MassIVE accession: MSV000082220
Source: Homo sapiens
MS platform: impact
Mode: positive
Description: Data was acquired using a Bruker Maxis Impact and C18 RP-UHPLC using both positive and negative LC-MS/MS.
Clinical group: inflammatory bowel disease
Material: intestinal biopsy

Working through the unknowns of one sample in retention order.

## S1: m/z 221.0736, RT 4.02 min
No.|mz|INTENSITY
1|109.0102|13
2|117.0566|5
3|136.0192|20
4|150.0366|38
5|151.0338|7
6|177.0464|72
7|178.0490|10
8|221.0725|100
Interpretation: Ion formula probably C11H13N2OS+. This spectrum alone may not be enough to confirm it.

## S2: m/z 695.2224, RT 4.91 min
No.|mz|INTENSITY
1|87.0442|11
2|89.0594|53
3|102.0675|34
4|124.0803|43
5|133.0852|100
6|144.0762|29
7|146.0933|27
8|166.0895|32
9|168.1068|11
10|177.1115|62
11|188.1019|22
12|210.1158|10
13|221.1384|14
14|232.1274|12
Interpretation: Small ions: 144.0762 C5H10N3O2+, 89.0594 C4H9O2+, 87.0442 C4H7O2+. Commonly read as 89.0594 (polyethylene glycol unit), though other structures fit.

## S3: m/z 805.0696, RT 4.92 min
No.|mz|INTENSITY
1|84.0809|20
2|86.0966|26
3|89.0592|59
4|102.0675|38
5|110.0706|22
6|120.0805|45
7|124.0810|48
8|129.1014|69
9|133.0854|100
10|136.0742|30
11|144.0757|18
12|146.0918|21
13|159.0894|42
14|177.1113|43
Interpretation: Small ions: 146.0918 C5H12N3O2+, 144.0757 C5H10N3O2+, 133.0854 C6H13O3+, 120.0805 C8H10N+, 110.0706 C5H8N3+, 89.0592 C4H9O2+, 86.0966 C5H12N+, 84.0809 C5H10N+. Commonly read as 133.0854 (polyethylene glycol unit), 120.0805 (phenylalanine immonium), 110.0706 (histidine immonium), though other structures fit.

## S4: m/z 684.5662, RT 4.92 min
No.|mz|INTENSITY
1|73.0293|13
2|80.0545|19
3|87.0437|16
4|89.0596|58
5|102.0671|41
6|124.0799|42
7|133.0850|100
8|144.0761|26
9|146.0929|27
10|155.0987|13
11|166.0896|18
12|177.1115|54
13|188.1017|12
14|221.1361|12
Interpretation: Small ions: 144.0761 C5H10N3O2+, 89.0596 C4H9O2+, 87.0437 C4H7O2+. Commonly read as 89.0596 (polyethylene glycol unit), though other structures fit.

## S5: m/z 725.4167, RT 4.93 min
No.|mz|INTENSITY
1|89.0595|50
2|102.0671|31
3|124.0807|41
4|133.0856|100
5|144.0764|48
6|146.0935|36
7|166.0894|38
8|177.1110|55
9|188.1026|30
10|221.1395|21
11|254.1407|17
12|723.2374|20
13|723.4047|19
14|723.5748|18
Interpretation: Small ions: 144.0764 C5H10N3O2+, 133.0856 C6H13O3+, 89.0595 C4H9O2+. Commonly read as 133.0856 (polyethylene glycol unit), 89.0595 (polyethylene glycol unit), though other structures fit.

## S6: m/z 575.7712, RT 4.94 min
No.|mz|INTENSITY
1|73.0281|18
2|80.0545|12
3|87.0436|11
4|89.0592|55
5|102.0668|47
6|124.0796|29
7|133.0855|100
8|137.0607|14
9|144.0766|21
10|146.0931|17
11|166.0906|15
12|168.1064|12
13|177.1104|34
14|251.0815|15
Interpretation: Small ions: 133.0855 C6H13O3+, 89.0592 C4H9O2+, 87.0436 C4H7O2+, 73.0281 C3H5O2+. Commonly read as 133.0855 (polyethylene glycol unit), 89.0592 (polyethylene glycol unit), though other structures fit.

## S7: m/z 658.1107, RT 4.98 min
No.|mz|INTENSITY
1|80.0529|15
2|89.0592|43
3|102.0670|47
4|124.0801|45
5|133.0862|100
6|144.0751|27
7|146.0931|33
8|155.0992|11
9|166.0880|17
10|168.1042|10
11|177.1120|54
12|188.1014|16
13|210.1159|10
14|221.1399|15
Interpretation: Small ions: 133.0862 C6H13O3+, 89.0592 C4H9O2+. Commonly read as 133.0862 (polyethylene glycol unit), 89.0592 (polyethylene glycol unit), though other structures fit.

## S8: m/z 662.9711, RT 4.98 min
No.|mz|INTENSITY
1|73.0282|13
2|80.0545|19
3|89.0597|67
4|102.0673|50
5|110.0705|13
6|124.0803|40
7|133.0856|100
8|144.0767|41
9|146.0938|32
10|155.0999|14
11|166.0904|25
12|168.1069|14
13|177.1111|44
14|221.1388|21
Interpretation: Small ions: 133.0856 C6H13O3+, 110.0705 C5H8N3+, 89.0597 C4H9O2+, 73.0282 C3H5O2+. Commonly read as 133.0856 (polyethylene glycol unit), 89.0597 (polyethylene glycol unit), though other structures fit.
